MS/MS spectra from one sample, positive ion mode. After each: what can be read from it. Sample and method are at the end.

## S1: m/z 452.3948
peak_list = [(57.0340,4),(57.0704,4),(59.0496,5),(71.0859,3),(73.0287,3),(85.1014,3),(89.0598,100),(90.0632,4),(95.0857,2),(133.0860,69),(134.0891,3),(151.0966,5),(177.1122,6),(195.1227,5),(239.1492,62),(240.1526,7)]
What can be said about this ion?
Fragments: 239.1492 C10H23O6+, 59.0496 C3H7O+. Likely CCCCCCCCCCCCCCOCCOCCOCCOCCOCCO or a close isomer (C24H50O6, [M+NH4]+). Class: Organooxygen compounds. Confidence 0.74. It comes off at 6.4 min.
Possible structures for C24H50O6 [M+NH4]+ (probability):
CCCCCCCCCCCCCCOCCOCCOCCOCCOCCO, p=0.74
not listed, p=0.26

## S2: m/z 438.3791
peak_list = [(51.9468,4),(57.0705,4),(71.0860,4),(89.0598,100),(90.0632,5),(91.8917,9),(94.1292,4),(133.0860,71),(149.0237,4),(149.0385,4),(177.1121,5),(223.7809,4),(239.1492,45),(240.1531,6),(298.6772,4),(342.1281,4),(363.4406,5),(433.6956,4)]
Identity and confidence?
Fragments: 239.1492 C10H23O6+, 71.0860 C5H11+, 57.0705 C4H9+. C23H52NO6+; most likely C23H48O6 as [M+NH4]+. No structure assigned. Class: Organooxygen compounds. Confidence 0.88. It comes off at 6.4 min.
Possible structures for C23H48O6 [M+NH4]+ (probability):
2-[2-[2-[2-(2-tridecoxyethoxy)ethoxy]ethoxy]ethoxy]ethanol, CCCCCCCCCCCCCOCCOCCOCCOCCOCCO, p=0.13
CCCCCCCCCCCC(C)OCCOCCOCCOCCOCCO (in silico), p=0.08
CCCCCCCC(CCCCC)OCCOCCOCCOCCOCCO, p=0.03
not listed, p=0.76

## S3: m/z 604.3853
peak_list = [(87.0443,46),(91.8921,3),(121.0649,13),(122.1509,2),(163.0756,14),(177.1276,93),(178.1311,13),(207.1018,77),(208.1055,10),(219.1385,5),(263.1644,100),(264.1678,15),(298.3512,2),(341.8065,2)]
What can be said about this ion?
Assigned ions: 263.1644 C16H23O3+, 207.1018 C12H15O3+, 177.1276 C12H17O+, 87.0443 C4H7O2+. Likely Cc1cc(CCC(=O)OCCOCCOCCOC(=O)CCc2cc(C)c(O)c(C(C)(C)C)c2)cc(C(C)(C)C)c1O (C34H50O8, [M+NH4]+). Class: Benzene and substituted derivatives. Confidence 0.85. It comes off at 6.6 min.
Possible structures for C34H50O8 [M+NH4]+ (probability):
Cc1cc(CCC(=O)OCCOCCOCCOC(=O)CCc2cc(C)c(O)c(C(C)(C)C)c2)cc(C(C)(C)C)c1O, p=0.85
not listed, p=0.15

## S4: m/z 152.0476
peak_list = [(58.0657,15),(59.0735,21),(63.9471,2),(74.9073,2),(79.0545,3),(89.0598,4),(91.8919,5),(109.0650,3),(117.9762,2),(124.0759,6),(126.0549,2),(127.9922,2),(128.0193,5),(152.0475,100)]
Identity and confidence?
Fragments with one fitting formula: 89.0598 C4H9O2+, 79.0545 C6H7+. It comes off at 6.6 min.

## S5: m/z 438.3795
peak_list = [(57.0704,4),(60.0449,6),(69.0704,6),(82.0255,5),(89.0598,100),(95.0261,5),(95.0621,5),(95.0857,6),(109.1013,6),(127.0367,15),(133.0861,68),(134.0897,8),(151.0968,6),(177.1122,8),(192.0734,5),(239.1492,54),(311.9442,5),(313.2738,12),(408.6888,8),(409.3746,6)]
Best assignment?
Main product ions: 239.1492 C10H23O6+, 69.0704 C5H9+. C23H52NO6+; most likely C23H48O6 as [M+NH4]+. No structure assigned. Class: Organooxygen compounds. Confidence 0.87. It comes off at 6.6 min.
Possible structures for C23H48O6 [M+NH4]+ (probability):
2-[2-[2-[2-(2-tridecoxyethoxy)ethoxy]ethoxy]ethoxy]ethanol, CCCCCCCCCCCCCOCCOCCOCCOCCOCCO, p=0.13
CCCCCCCCCCCC(C)OCCOCCOCCOCCOCCO (in silico), p=0.08
CCCCCCCC(CCCCC)OCCOCCOCCOCCOCCO, p=0.03
not listed, p=0.76

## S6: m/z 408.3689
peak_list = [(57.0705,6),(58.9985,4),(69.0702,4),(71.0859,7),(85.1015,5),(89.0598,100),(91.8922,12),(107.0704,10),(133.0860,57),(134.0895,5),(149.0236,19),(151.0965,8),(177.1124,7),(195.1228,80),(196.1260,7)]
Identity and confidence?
Fragments: 195.1228 C8H19O5+, 151.0965 C6H15O4+, 107.0704 C4H11O3+, 71.0859 C5H11+. [M+NH4]+ of C22H46O5; a weak lead is 2-[2-[2-(2-tetradecoxyethoxy)ethoxy]ethoxy]ethanol, CCCCCCCCCCCCCCOCCOCCOCCOCCO or something close to it. Class: Organooxygen compounds. Confidence 0.63. It comes off at 6.6 min.
Possible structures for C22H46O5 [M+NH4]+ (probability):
2-[2-[2-(2-tetradecoxyethoxy)ethoxy]ethoxy]ethanol, CCCCCCCCCCCCCCOCCOCCOCCOCCO, p=0.63
not listed, p=0.37

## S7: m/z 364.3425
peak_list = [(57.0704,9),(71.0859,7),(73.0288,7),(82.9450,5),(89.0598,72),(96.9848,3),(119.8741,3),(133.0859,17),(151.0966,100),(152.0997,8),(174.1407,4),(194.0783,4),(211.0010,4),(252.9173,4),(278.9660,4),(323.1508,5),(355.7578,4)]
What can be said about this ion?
Fragment formulas: 151.0966 C6H15O4+, 57.0704 C4H9+. [M+NH4]+ of C20H42O4; a weak lead is 2-[2-(2-tetradecoxyethoxy)ethoxy]ethanol, CCCCCCCCCCCCCCOCCOCCOCCO or something close to it. Class: Organooxygen compounds. Confidence 0.50. It comes off at 6.6 min.
Possible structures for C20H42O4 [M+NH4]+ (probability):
2-[2-(2-tetradecoxyethoxy)ethoxy]ethanol, CCCCCCCCCCCCCCOCCOCCOCCO, p=0.50
2-[2-(2-tetradecan-2-yloxyethoxy)ethoxy]ethanol, CCCCCCCCCCCCC(C)OCCOCCOCCO, p=0.05
not listed, p=0.45

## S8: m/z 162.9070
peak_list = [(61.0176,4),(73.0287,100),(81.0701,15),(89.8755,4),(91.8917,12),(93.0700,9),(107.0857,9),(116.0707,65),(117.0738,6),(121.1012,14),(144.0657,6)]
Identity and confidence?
Unknown. It comes off at 6.8 min.

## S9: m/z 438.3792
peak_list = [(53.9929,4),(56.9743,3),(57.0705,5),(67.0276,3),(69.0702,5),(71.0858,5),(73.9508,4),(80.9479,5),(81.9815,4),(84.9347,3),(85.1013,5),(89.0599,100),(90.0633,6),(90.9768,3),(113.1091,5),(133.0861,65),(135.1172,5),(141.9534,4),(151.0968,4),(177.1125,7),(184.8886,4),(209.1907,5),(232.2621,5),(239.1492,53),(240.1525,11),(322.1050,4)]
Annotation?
Assigned ions: 239.1492 C10H23O6+, 57.0705 C4H9+. C23H52NO6+; most likely C23H48O6 as [M+NH4]+. No structure assigned. Class: Organooxygen compounds. Confidence 0.88. It comes off at 6.8 min.
Possible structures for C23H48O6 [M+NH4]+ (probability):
2-[2-[2-[2-(2-tridecoxyethoxy)ethoxy]ethoxy]ethoxy]ethanol, CCCCCCCCCCCCCOCCOCCOCCOCCOCCO, p=0.13
CCCCCCCCCCCC(C)OCCOCCOCCOCCOCCO (in silico), p=0.08
CCCCCCCC(CCCCC)OCCOCCOCCOCCOCCO, p=0.03
not listed, p=0.76

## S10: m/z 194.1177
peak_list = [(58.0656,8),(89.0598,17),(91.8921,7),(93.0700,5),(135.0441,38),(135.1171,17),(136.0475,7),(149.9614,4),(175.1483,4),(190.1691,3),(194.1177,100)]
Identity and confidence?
Fragments: 135.1171 C10H15+, 135.0441 C8H7O2+. Tentative composition C11H16NO2+. Confidence 0.80. It comes off at 6.8 min.
Possible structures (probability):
(3-carboxyphenyl)methyl-trimethylazanium, C[N+](C)(C)Cc1cccc(C(=O)O)c1 as [M]+, p=0.30
(4-carboxyphenyl)methyl-trimethylazanium, C[N+](C)(C)Cc1ccc(C(=O)O)cc1 as [M]+, p=0.17
1,3-Benzodioxolylbutanamine, CCC(N)Cc1ccc2c(c1)OCO2 as [M+H]+, p=0.07
not listed, p=0.46

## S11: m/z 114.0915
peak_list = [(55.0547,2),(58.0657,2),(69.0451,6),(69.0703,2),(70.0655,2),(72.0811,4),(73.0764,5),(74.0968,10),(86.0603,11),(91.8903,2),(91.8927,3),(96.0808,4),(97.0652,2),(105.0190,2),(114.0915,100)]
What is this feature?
Peaks explained: 96.0808 C6H10N+, 86.0603 C4H8NO+, 72.0811 C4H10N+. C6H12NO+; most likely C6H11NO as [M+H]+. No structure assigned. Confidence 0.77. It comes off at 6.8 min.
Possible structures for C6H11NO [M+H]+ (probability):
Caprolactam, OC1=NCCCCC1, p=0.23
4-(ethylamino)but-3-en-2-one, CCNC=CC(C)=O, p=0.11
4-iminohexan-2-one, CCC(=N)CC(C)=O, p=0.08
not listed, p=0.58

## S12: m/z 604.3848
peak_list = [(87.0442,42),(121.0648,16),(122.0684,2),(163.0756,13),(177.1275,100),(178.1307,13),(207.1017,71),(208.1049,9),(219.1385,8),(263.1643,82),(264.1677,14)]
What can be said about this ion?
Likely Cc1cc(CCC(=O)OCCOCCOCCOC(=O)CCc2cc(C)c(O)c(C(C)(C)C)c2)cc(C(C)(C)C)c1O (C34H50O8, [M+NH4]+). Class: Benzene and substituted derivatives. Confidence 0.85. It comes off at 6.9 min.
Possible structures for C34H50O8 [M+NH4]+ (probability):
Cc1cc(CCC(=O)OCCOCCOCCOC(=O)CCc2cc(C)c(O)c(C(C)(C)C)c2)cc(C(C)(C)C)c1O, p=0.85
not listed, p=0.15

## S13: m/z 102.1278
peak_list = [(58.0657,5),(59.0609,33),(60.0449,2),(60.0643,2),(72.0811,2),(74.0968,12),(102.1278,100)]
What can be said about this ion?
Assigned ions: 74.0968 C4H12N+, 72.0811 C4H10N+, 58.0657 C3H8N+. Ion formula C6H16N+; adduct and structure open. It comes off at 7.0 min.

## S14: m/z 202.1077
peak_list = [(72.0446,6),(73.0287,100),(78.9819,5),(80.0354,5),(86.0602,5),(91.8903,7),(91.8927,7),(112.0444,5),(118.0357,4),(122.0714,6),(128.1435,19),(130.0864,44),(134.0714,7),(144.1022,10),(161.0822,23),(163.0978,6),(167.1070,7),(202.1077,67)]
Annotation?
Ion formula C9H16NO4+; adduct and structure open. A better scan would help confirm this. Confidence 0.98. It comes off at 7.1 min.

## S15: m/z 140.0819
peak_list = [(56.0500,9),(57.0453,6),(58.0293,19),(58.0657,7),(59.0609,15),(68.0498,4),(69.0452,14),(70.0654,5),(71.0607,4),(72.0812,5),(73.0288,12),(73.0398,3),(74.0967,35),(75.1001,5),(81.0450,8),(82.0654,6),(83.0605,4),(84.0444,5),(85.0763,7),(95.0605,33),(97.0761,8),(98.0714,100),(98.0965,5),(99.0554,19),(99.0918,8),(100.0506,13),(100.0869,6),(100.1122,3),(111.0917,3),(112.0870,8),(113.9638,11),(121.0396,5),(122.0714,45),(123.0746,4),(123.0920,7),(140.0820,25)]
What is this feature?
Assigned ions: 122.0714 C6H8N3+, 98.0714 C4H8N3+, 95.0605 C5H7N2+, 58.0293 C2H4NO+. C6H10N3O+; most likely C6H9N3O as [M+H]+. No structure assigned. Confidence 0.81. It comes off at 7.1 min.

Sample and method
Organism or sample type: Homo sapiens
Acquired on: Q Exactive
Study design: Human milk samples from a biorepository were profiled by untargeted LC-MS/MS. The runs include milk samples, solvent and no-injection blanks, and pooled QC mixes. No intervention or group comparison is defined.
Material: human milk
MassIVE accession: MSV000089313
